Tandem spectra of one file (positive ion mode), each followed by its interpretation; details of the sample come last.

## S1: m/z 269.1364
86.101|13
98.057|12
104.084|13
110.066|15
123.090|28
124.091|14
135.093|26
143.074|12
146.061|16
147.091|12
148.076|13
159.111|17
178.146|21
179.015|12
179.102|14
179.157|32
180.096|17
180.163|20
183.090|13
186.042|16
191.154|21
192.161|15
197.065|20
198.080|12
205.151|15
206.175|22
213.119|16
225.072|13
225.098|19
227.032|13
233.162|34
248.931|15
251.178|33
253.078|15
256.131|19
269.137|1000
Composition C12H22NaO5+; not identified further. This ion alone may not settle the call. Eluted at 173 s.

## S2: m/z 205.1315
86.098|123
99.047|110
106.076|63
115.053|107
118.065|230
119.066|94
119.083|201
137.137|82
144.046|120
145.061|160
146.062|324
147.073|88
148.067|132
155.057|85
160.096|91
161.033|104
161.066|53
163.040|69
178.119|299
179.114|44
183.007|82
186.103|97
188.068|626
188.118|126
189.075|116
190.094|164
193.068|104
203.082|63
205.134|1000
Small ions: 145.061 C5H9N2O3+. No formula scored well. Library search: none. Eluted at 179 s.

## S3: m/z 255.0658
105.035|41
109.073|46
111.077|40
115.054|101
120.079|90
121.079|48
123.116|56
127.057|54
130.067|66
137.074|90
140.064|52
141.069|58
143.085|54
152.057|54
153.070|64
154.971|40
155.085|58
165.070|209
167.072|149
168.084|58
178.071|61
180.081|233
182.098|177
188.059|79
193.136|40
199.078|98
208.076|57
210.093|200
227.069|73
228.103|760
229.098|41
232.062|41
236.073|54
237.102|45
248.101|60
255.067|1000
No formula scored well. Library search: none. Eluted at 177 s.

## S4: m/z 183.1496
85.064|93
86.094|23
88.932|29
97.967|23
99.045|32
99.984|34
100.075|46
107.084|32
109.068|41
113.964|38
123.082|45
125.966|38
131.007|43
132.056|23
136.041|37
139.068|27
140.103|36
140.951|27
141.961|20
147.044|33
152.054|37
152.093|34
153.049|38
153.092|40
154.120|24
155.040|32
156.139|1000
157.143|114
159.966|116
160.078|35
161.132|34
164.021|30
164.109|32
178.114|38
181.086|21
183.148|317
C10H19N2O+; most likely C10H18N2O as [M+H]+. No structure assigned. This scan alone may not settle the call. Eluted at 178 s.
Assigned peaks: m/z 85.064 C5H9O+ (loss of C5H10N2); m/z 156.139 C9H18NO+ (loss of HCN); m/z 183.148 C10H19N2O+ (precursor)

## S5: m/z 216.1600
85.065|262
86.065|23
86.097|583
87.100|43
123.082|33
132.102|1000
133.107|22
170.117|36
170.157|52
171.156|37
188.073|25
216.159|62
C11H22NO3+; most likely C11H21NO3 as [M+H]+. No structure assigned. Class: Carboxylic acids and derivatives. This scan alone may not settle the call. Eluted at 183 s.
Assigned peaks: m/z 85.065 C5H9O+; m/z 86.097 C5H12N+; m/z 132.102 C6H14NO2+ (loss of C5H8O); m/z 216.159 C11H22NO3+ (precursor)

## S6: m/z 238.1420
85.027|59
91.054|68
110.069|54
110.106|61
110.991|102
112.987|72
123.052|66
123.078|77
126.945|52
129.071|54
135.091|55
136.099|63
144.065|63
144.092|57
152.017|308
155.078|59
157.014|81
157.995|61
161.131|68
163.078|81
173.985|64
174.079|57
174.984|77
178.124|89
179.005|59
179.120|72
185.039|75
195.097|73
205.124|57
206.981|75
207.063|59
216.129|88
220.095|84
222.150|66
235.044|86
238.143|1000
Composition C11H21NNaO3+; not identified further. This ion alone may not settle the call. Eluted at 183 s.

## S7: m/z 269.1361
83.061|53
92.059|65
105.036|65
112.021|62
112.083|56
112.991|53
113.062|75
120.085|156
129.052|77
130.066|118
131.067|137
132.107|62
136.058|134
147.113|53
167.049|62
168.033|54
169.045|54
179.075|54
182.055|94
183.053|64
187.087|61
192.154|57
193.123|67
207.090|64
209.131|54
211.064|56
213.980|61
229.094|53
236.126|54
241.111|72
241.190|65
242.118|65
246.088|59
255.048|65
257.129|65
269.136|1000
Ion formula probably C12H22NaO5+. This ion alone may not settle the call. Eluted at 182 s.

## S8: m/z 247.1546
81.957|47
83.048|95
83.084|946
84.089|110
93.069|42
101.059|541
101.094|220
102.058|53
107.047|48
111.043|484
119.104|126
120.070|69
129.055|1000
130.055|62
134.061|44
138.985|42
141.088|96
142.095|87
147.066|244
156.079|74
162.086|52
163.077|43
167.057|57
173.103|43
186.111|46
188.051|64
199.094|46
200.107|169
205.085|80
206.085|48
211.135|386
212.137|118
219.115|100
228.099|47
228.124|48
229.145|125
Composition C12H23O5+; not identified further. This ion alone may not settle the call. Eluted at 173 s.

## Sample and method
Organism or sample type: Eggerthella lenta
Acquired on: maXis
Preparation in this study: Anaerobic culture 72 h at 37 C in ISP2 with 1% arginine; untargeted LC-MS on a maXis QTOF.
Sample: method: maXis; strain: AB12n2; medium: ISP2 with 1% arginine; setting: anaerobic, 37 C; time: 72 h
Project: UCSF E lenta cultures of 30 isolates
Repository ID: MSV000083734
